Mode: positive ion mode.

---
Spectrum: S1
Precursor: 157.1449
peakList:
  - [53.9398, 9]
  - [71.0611, 63, "C3H7N2+ (C4H10N2 lost)"]
  - [74.9381, 5]
  - [87.0923, 39, "C4H11N2+ (C3H6N2 lost)"]
  - [114.1029, 29, "C5H12N3+ (C2H5N lost)"]
  - [115.9643, 14]
  - [126.9553, 5]
  - [133.9502, 4]
  - [133.9741, 6]
  - [157.1447, 100, "precursor"]
Result: C7H17N4+; most likely C7H16N4 as [M+H]+. No structure assigned. It comes off at 0.2 min.
Candidates for C7H16N4 [M+H]+, with the chance of each: 1-imidazolidin-2-ylpiperazine, C1CN(C2NCCN2)CCN1 16%; not listed 84%

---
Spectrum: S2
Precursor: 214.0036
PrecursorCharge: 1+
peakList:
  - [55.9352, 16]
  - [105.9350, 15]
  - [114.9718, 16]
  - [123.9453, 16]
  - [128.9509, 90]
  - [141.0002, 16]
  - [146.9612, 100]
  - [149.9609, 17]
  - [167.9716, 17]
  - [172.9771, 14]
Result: Likely inorganic or metal-containing ion. It comes off at 0.3 min.

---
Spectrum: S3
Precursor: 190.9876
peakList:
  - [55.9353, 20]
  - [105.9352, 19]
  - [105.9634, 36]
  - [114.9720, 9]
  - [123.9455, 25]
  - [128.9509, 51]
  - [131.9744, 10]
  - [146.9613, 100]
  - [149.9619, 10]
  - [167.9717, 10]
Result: Likely inorganic or metal-containing ion. It comes off at 0.3 min.

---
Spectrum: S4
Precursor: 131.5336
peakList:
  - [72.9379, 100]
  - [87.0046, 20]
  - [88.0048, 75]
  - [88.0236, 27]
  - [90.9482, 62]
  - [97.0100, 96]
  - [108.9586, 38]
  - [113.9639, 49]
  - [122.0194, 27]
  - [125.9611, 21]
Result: Likely inorganic or metal-containing ion. It comes off at 0.8 min.

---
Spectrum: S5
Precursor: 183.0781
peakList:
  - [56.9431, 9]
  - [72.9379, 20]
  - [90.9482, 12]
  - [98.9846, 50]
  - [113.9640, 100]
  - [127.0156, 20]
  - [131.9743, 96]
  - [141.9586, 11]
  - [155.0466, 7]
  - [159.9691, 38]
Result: Best ion formula, uncertain: C6H16O4P+. A better scan would help confirm this. Much of the strong signal is not assigned to this ion. It comes off at 1.4 min.

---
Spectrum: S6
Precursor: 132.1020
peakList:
  - [69.0707, 10, "C5H9+ (CH5NO2 lost)"]
  - [72.9379, 17]
  - [86.0970, 100, "C5H12N+ (CH2O2 lost)"]
  - [90.9482, 12]
  - [97.0099, 3]
  - [98.0077, 3]
  - [108.9586, 7]
  - [113.9639, 9]
  - [122.0194, 2]
  - [132.1021, 2, "precursor"]
Result: Tentatively Isoleucine, CCC(C)C(N)C(=O)O or a related isomer (C6H13NO2, [M+H]+). It comes off at 0.4 min.
Candidates for C6H13NO2 [M+H]+, with the chance of each: Isoleucine, CCC(C)C(N)C(=O)O 61%; Leucine, CC(C)CC(N)C(=O)O 6%; not listed 33%

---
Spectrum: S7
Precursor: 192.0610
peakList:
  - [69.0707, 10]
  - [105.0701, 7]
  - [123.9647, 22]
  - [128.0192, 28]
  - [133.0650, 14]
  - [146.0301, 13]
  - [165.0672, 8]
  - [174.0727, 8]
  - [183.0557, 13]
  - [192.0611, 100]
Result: Low-mass fragments fit 105.0701 C8H9+. Formula: undetermined. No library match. It comes off at 1.7 min.

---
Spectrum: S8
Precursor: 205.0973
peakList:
  - [118.0653, 15, "C8H8N+ from *c1c[nH]c2ccccc12"]
  - [132.0809, 6, "C9H10N+ from *Cc1c[nH]c2ccccc12"]
  - [144.0808, 16, "C10H10N+ (CH3NO2 lost)"]
  - [146.0600, 75, "C9H8NO+ (C2H5NO lost)"]
  - [146.9609, 5]
  - [159.0919, 9, "C10H11N2+ tryptophan immonium"]
  - [163.9401, 4]
  - [170.0599, 5, "C11H8NO+ (H2O + NH3 lost)"]
  - [181.9509, 7]
  - [188.0705, 100, "C11H10NO2+ (NH3 lost)"]
Result: Likely Tryptophan, NC(Cc1c[nH]c2ccccc12)C(=O)O (C11H12N2O2, [M+H]+). It comes off at 0.8 min.
Candidates for C11H12N2O2 [M+H]+, with the chance of each: Tryptophan, NC(Cc1c[nH]c2ccccc12)C(=O)O 83%; not listed 17%

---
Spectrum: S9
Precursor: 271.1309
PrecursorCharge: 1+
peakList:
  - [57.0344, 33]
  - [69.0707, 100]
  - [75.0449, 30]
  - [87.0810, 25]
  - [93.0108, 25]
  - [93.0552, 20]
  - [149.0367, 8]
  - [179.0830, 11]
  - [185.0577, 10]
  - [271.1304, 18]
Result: Low-mass fragments fit 93.0552 C3H9O3+, 87.0810 C5H11O+, 75.0449 C3H7O2+, 69.0707 C5H9+. Formula: undetermined. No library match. It comes off at 1.5 min.

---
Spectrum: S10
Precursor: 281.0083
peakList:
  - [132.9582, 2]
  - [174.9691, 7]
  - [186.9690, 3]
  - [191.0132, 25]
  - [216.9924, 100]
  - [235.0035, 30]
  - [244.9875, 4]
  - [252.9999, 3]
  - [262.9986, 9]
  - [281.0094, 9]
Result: Losses from the precursor: CH2O2 to 235.0035, CH2O2 + H2O to 216.9924. Tentative formulas, best first: C7H9N2O8S+ 0.23. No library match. It comes off at 0.2 min.

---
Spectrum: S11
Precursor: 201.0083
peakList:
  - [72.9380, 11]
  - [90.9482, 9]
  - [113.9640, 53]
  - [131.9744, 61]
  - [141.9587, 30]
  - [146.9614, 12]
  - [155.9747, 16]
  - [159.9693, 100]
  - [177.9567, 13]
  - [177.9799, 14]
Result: Likely inorganic or metal-containing ion. It comes off at 0.5 min.

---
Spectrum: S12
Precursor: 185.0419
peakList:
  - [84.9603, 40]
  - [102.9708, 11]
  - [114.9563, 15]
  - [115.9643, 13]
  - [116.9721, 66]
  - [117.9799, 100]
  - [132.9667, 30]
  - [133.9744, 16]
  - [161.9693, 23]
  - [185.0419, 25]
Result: Composition C6H10NaO5+; not identified further. This ion alone may not settle the call. Much of the strong signal is not assigned to this ion. It comes off at 0.2 min.

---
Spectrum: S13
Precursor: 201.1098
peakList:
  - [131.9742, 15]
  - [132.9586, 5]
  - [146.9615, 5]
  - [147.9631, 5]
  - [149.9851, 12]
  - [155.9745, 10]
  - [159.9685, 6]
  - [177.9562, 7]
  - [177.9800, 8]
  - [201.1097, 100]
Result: Likely inorganic or metal-containing ion. It comes off at 0.9 min.

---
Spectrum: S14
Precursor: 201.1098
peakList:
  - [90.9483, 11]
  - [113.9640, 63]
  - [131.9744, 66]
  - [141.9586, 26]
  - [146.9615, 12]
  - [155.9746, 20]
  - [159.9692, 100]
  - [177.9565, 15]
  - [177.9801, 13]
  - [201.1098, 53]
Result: Likely inorganic or metal-containing ion. It comes off at 0.5 min.

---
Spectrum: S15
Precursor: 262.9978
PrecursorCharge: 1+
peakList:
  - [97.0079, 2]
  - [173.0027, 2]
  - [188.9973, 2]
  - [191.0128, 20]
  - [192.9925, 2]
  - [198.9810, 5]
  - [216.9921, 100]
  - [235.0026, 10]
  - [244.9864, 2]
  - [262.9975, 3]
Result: Losses from the precursor: CO to 235.0026, CH2O2 to 216.9921. Tentative formulas, best first: C7H7N2O7S+ 0.65. If right, neutral C7H6N2O7S, [M+H]+. Under C7H7N2O7S+: assigned ions: 235.0026 C6H7N2O6S+, 216.9921 C6H5N2O5S+, 191.0128 C5H7N2O4S+. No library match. It comes off at 0.2 min.

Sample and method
Source: Solanum tuberosum
MS platform: Orbitrap
Sample: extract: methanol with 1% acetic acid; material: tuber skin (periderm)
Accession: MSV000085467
